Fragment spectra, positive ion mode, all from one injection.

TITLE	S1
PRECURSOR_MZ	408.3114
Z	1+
(213.164,7)[C16H21+] (319.242,10)[C24H31+ (loss of H11NO4)] (337.253,45)[C24H33O+ (loss of H9NO3)]
(355.264,100)[C24H35O2+ (loss of 2 H2O + NH3)] (373.274,35)[C24H37O3+ (loss of H2O + NH3)] (408.312,8)[C24H42NO4+ (precursor)]
-> Likely 7alpha-hydroxy-3-oxo-5beta-cholan-24-oate, CC(CCC(=O)O)C1CCC2C3C(O)CC4CC(=O)CCC4(C)C3CCC12C or a close isomer (C24H38O4, [M+NH4]+). Class: Steroids and steroid derivatives. (p = 0.82). Retention time: 9.0 min.
Possible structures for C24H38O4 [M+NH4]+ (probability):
  12alpha-hydroxy-3-oxo-5beta-cholan-24-oate, CC(CCC(=O)O)C1CCC2C3CCC4CC(=O)CCC4(C)C3CC(O)C12C, p=28%
  7alpha-hydroxy-3-oxo-5beta-cholan-24-oate, CC(CCC(=O)O)C1CCC2C3C(O)CC4CC(=O)CCC4(C)C3CCC12C, p=21%
  CC(CCC(=O)O)C1CCC2C3CC(=O)C4CC(O)CCC4(C)C3CCC12C, p=3%
  other, p=48%

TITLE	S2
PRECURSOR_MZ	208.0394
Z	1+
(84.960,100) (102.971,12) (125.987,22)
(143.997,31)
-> Probably not a sample metabolite as such: calcium adduct ion, CaC7H10N3O2+. (p = 0.80). Retention time: 9.1 min.

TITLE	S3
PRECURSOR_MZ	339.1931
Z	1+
(321.183,100)[C20H26NaO2+ (loss of H2O)] (321.256,6) (339.191,12)[C20H28NaO3+ (precursor)]
-> Tentatively CC(C)(O)c1ccc2c(c1)CCC1C(C)(C(=O)O)CCCC21C (C20H28O3, [M+Na]+). Class: Prenol lipids. (p = 0.55). Retention time: 9.2 min.
Possible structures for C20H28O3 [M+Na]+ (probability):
  CC(C)(O)c1ccc2c(c1)CCC1C(C)(C(=O)O)CCCC21C, p=55%
  CC(C)c1ccc2c(c1)C(O)CC1C(C)(C(=O)O)CCCC21C, p=6%
  other, p=39%

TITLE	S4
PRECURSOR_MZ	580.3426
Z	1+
(76.022,47)[C2H6NS+] (79.055,4)[C6H7+] (81.071,53)[C6H9+]
(93.071,7)[C7H9+] (95.086,26)[C7H11+] (107.086,11)[C8H11+]
(109.102,14)[C8H13+] (116.017,12)[C4H6NOS+] (121.102,18)[C9H13+]
(123.117,8)[C9H15+] (130.050,7)[C5H8NO3+] (135.117,8)[C10H15+]
(137.133,6)[C10H17+] (144.012,18)[C5H6NO2S+] (149.133,12)[C11H17+]
(162.022,68)[C5H8NO3S+] (179.049,100) (233.059,24)
(245.060,4) (308.091,27)
-> Best ion formula, uncertain: C30H50N3O6S+. Class: Carboxylic acids and derivatives. (p = 0.89). Retention time: 9.3 min.

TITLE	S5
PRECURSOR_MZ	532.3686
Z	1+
(79.055,2)[C6H7+] (81.071,27)[C6H9+] (93.071,2)[C7H9+]
(95.086,7)[C7H11+] (100.088,2)[C4H10N3+] (107.086,3)[C8H11+]
(109.102,2)[C8H13+] (121.102,3)[C9H13+] (137.133,3)[C10H17+]
(149.133,3)[C11H17+] (155.082,3)[C7H11N2O2+] (200.086,3)[C8H14N3OS+]
(201.070,36) (213.122,2) (226.130,4)[C9H16N5O2+]
(243.091,7) (258.103,2) (260.118,9)[C9H18N5O2S+]
(515.339,2) (532.369,100)[C29H50N5O2S+ (precursor)]
-> Ion C29H50N5O2S+, likely [M+H]+ of C29H49N5O2S; structure open. (p = 0.82). Retention time: 9.4 min.
Possible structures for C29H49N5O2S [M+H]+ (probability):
  CC(C)=CCCC(C)=CCCC(C)=CCCC(C)=CCSCC1NC(=O)C(CCCN=C(N)N)NC1=O (in silico), p=10%
  other, p=90%

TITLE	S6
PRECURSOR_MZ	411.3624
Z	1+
(84.082,9) (95.086,4)[C7H11+] (149.096,79)[C10H13O+]
(175.112,26)[C12H15O+] (189.128,100)[C13H17O+] (203.143,15)[C14H19O+]
(411.363,19)[C29H47O+ (precursor)]
-> Tentatively CC(C)=CCCC(C)CCCC(C)=CCCC1(C)CCc2cc(C)c(C)c(C)c2O1 or a related isomer (C29H46O, [M+H]+). Class: Prenol lipids. (p = 0.51). Retention time: 9.4 min.
Possible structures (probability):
  CC(C)=CCCC(C)CCCC(C)=CCCC1(C)CCc2cc(C)c(C)c(C)c2O1 as [M+H]+, p=9%
  CC(C)=CCCC(C)CCCC(C)CCCC1(C)CCc2c(C)c(O)c(C)c(C)c2O1 as [M+H-H2O]+, p=6%
  CC(C)=CCCC(C)CCCC(C)=CCCC1(C)CCc2c(C)cc(C)c(C)c2O1 as [M+H]+ (in silico), p=3%
  other, p=82%

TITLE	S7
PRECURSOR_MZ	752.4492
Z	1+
(76.022,23)[C2H6NS+] (84.045,6)[C4H6NO+] (130.050,5)[C5H8NO3+]
(144.012,6)[C5H6NO2S+] (162.022,37)[C5H8NO3S+] (165.091,45)[C10H13O2+]
(179.049,61) (233.060,23) (308.092,100)
(427.356,7)[C24H47N2O4+]
-> Ion C39H66N3O9S+, likely [M+H]+ of C39H65N3O9S; structure open. (p = 0.85). Retention time: 9.4 min.

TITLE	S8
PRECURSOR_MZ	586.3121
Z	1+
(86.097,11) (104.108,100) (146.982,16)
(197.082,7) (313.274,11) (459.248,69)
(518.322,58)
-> Low-mass fragments fit 104.108 C5H14NO+, 86.097 C5H12N+. Possible markers: 104.108 (choline). Tentative formulas, best first: C27H50NNaO9P+ (score 0.16, explains 87%). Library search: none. Retention time: 9.4 min.

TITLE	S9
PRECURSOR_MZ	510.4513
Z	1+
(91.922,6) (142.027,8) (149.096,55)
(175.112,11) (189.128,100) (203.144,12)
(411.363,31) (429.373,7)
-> Tentative formulas, best first: C31H60NO4+ (score 0.85, explains 82%). Assuming C31H60NO4+: fragment formulas: 429.373 C29H49O2+, 411.363 C29H47O+, 203.144 C14H19O+, 189.128 C13H17O+, 175.112 C12H15O+, 149.096 C10H13O+. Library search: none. Retention time: 9.5 min.

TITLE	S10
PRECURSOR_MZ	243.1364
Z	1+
(81.071,7)[C6H9+] (91.018,5) (91.924,6)
(169.121,5) (243.136,100)[C14H20NaO2+ (precursor)]
-> Best ion formula, uncertain: C14H20NaO2+. This scan alone may not settle the call. (p = 0.76). Retention time: 9.5 min.

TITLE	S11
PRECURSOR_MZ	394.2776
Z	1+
(76.022,8)[C2H6NS+] (79.055,14)[C6H7+] (81.071,100)[C6H9+]
(83.086,12)[C6H11+] (93.071,36)[C7H9+] (95.086,81)[C7H11+]
(97.102,12)[C7H13+] (105.070,11)[C8H9+] (107.086,42)[C8H11+]
(109.102,67)[C8H13+] (110.061,9)[C6H8NO+] (111.117,7)[C8H15+]
(119.086,13)[C9H11+] (121.102,61)[C9H13+] (122.027,93)[C3H8NO2S+]
(123.117,38)[C9H15+] (133.102,9)[C10H13+] (135.117,33)[C10H15+]
(137.133,15)[C10H17+] (147.117,13)[C11H15+] (149.133,52)[C11H17+]
(161.133,11)[C12H17+] (163.148,17)[C12H19+] (175.148,7)[C13H19+]
(177.164,10)[C13H21+] (191.180,10)[C14H23+] (203.180,10)[C15H23+]
(217.195,8)[C16H25+]
-> Tentatively S-geranylgeranyl-cysteine, CC(C)=CCCC(C)=CCCC(C)=CCCC(C)=CCSCC(N)C(=O)O (C23H39NO2S, [M+H]+). Class: Prenol lipids. (p = 0.59). Retention time: 9.5 min.
Possible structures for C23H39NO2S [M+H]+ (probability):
  S-geranylgeranyl-cysteine, CC(C)=CCCC(C)=CCCC(C)=CCCC(C)=CCSCC(N)C(=O)O, p=59%
  CC(C)=CCCC(C)=CCC(C=C(C)CCC=C(C)C)SCC(N)C(=O)O, p=6%
  CC(C)=CCCC(C)=CCCC(C)=CCCC(C)=CCNC(CS)C(=O)O, p=5%
  CC(C)=CCCC(C)=CCCC(C)=CCCC(C)=CCOC(=O)C(N)CS, p=3%
  other, p=27%

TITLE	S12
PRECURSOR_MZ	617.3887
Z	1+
(277.090,31)[C9H18NaO8+] (309.336,2) (525.340,18)[C27H50NaO8+ (loss of C3H8O3)]
(617.389,100)[C30H58NaO11+ (precursor)]
-> Best ion formula, uncertain: C30H58NaO11+. This scan alone may not settle the call. (p = 0.72). Retention time: 9.5 min.

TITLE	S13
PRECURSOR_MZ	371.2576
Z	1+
(81.071,7)[C6H9+] (93.071,6)[C7H9+] (95.086,5)[C7H11+]
(97.066,5)[C6H9O+] (105.071,4)[C8H9+] (107.086,6)[C8H11+]
(109.102,3)[C8H13+] (119.086,3)[C9H11+] (121.102,7)[C9H13+]
(133.101,4)[C10H13+] (135.117,5)[C10H15+] (145.101,5)[C11H13+]
(149.096,42)[C10H13O+] (149.132,3)[C11H17+] (161.096,5)[C11H13O+]
(163.112,4)[C11H15O+] (173.096,4)[C12H13O+] (175.112,6)[C12H15O+]
(175.149,5)[C13H19+] (177.128,4)[C12H17O+] (189.127,4)[C13H17O+]
(217.160,10)[C15H21O+] (235.170,27)[C15H23O2+] (294.052,6)
(309.294,3) (335.237,3)[C24H31O+ (loss of 2 H2O)] (353.247,14)
(371.258,100)[C24H35O3+ (precursor)]
-> Likely 3-oxochola-4,6-dien-24-oate, CC(CCC(=O)O)C1CCC2C3C=CC4=CC(=O)CCC4(C)C3CCC12C (C24H34O3, [M+H]+). Class: Steroids and steroid derivatives. (p = 0.85). Retention time: 9.5 min.
Possible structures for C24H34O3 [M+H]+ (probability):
  3-oxochola-4,6-dien-24-oate, CC(CCC(=O)O)C1CCC2C3C=CC4=CC(=O)CCC4(C)C3CCC12C, p=85%
  other, p=15%

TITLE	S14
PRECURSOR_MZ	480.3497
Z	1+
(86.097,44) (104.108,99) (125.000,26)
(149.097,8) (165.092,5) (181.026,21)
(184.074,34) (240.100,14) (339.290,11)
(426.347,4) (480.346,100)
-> Low-mass fragments fit 149.097 C10H13O+, 104.108 C5H14NO+, 86.097 C5H12N+. Possible markers: 104.108 (choline). Formula: undetermined. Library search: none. Retention time: 9.6 min.

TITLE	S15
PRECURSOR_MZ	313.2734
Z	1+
(81.071,9)[C6H9+] (83.086,7)[C6H11+] (85.102,12)[C6H13+]
(89.060,1) (95.086,12)[C7H11+] (97.102,4)[C7H13+]
(109.102,7)[C8H13+] (111.081,1)[C7H11O+] (119.085,1)[C9H11+]
(121.101,1)[C9H13+] (123.117,3)[C9H15+] (137.132,1)[C10H17+]
(147.117,1)[C11H15+] (156.936,1) (176.013,1)
(185.096,1) (239.237,2)[C16H31O+ (loss of C3H6O2)] (248.902,2)
(257.247,2) (277.217,1) (278.201,1)
(304.976,1) (313.274,100)[C19H37O3+ (precursor)]
-> Probably MG 16:0, C19H38O4, as [M+H-H2O]+. (p = 0.72). Retention time: 9.6 min.

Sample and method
Organism: Mus musculus
Mass spectrometer: Q Exactive
Study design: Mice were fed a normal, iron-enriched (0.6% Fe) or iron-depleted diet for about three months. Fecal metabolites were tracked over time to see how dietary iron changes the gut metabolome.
Treatment: iron-enriched diet (0.6% Fe)
Method: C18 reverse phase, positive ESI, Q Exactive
Time: day 96
Material: feces
Health: healthy
Extract: methanol-water (4:1)
Title: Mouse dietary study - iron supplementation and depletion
Keywords: Dietary study, iron, metals
